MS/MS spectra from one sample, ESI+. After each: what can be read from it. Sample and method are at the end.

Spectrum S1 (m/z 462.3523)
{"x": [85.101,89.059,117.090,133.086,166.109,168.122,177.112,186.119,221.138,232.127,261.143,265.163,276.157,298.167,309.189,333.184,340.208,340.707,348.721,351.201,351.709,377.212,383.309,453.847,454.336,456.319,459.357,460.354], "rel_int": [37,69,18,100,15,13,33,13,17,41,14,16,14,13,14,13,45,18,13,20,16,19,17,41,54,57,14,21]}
Low-mass fragments fit 89.059 C4H9O2+, 85.101 C6H13+. Commonly read as 89.059 (polyethylene glycol unit), though other structures fit. Eluted at 463 s.

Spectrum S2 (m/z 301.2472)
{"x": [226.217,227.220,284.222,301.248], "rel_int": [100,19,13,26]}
Neutral losses: NH3 to 284.222, C2H5NO2 to 226.217. Formula candidates: C16H33N2O3+, score 0.94. If right, neutral C16H32N2O3, [M+H]+. Assuming C16H33N2O3+: main product ions: 284.222 C16H30NO3+, 226.217 C14H28NO+. Eluted at 283 s.

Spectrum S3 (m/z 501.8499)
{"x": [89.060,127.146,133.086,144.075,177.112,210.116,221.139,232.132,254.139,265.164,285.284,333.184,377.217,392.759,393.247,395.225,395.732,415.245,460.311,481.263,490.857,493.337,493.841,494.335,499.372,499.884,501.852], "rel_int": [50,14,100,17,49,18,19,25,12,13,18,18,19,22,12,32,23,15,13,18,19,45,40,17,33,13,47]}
Low-mass fragments fit 144.075 C5H10N3O2+, 89.060 C4H9O2+. Commonly read as 89.060 (polyethylene glycol unit), though other structures fit. Eluted at 442 s.

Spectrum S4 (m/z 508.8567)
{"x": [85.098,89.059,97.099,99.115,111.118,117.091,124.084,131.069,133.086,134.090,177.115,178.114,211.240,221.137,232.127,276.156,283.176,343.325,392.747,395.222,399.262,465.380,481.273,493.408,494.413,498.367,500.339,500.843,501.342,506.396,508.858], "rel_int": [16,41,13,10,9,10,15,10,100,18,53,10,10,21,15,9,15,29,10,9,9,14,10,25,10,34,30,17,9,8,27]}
Low-mass fragments fit 111.118 C8H15+, 89.059 C4H9O2+. Commonly read as 89.059 (polyethylene glycol unit), though other structures fit. Eluted at 461 s.

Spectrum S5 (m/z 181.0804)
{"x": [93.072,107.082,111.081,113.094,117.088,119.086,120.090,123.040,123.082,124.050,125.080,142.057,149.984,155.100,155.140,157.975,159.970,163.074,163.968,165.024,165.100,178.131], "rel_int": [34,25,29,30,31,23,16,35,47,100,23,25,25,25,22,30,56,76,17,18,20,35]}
Low-mass fragments fit 119.086 C9H11+. Eluted at 97 s.

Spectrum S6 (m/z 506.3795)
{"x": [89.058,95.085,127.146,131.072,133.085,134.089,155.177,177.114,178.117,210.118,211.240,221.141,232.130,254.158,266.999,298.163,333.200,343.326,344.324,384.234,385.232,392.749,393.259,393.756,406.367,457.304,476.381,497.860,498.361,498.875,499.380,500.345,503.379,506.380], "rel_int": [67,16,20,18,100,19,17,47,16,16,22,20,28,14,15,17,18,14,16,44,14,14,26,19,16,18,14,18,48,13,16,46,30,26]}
Neutral losses: C6H10O5 to 344.324. Low-mass fragments fit 95.085 C7H11+, 89.058 C4H9O2+. Commonly read as 89.058 (polyethylene glycol unit), though other structures fit. Eluted at 461 s.

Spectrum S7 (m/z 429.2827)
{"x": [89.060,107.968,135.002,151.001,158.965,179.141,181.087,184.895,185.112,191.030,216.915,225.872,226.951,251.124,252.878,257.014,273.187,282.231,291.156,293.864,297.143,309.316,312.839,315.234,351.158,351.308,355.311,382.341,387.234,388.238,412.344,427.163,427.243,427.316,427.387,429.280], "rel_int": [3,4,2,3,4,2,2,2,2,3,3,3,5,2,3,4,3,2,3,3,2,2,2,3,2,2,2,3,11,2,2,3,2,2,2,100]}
Neutral losses: C3H6 to 387.234. Low-mass fragments fit 89.060 C4H9O2+. Commonly read as 89.060 (polyethylene glycol unit), though other structures fit. Eluted at 520 s.

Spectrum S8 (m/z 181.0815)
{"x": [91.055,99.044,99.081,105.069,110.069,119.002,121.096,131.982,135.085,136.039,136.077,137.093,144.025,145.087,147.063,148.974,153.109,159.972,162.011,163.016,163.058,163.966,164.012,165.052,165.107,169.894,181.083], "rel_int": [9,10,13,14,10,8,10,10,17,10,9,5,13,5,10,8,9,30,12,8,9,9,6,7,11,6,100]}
Low-mass fragments fit 121.096 C4H13N2O2+. Eluted at 54 s.

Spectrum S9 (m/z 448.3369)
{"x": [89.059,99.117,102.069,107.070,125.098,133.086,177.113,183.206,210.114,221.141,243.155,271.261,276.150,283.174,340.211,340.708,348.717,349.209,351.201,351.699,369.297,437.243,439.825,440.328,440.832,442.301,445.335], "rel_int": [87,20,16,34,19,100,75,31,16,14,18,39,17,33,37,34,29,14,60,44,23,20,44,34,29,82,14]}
Low-mass fragments fit 107.070 C4H11O3+, 99.117 C7H15+, 89.059 C4H9O2+. Commonly read as 89.059 (polyethylene glycol unit), though other structures fit. Eluted at 425 s.

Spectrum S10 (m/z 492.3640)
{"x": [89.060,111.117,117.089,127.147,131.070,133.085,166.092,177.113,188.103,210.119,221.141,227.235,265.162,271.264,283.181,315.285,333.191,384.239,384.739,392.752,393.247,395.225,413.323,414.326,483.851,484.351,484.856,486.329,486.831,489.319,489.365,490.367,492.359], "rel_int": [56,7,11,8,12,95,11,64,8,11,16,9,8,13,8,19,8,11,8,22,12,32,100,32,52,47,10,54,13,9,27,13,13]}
Low-mass fragments fit 127.147 C9H19+, 111.117 C8H15+, 89.060 C4H9O2+. Commonly read as 89.060 (polyethylene glycol unit), though other structures fit. Eluted at 423 s.

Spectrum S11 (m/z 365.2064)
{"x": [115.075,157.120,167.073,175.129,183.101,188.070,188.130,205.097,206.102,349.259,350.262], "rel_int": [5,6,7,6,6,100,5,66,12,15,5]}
Formula candidates: C19H29N2O5+, score 0.23. Eluted at 81 s.

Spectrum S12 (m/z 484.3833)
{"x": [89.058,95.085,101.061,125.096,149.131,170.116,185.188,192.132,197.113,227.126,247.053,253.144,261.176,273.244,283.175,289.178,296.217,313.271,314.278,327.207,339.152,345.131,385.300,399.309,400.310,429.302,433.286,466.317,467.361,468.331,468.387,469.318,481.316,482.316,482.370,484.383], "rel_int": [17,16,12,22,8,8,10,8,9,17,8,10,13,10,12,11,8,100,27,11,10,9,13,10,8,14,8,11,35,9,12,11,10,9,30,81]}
Best ion formula, uncertain: C24H54NO8+. This spectrum alone may not be enough to confirm it. Eluted at 372 s.

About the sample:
Source given for the study: Homo sapiens
Mass spectrometer: maXis
Preparation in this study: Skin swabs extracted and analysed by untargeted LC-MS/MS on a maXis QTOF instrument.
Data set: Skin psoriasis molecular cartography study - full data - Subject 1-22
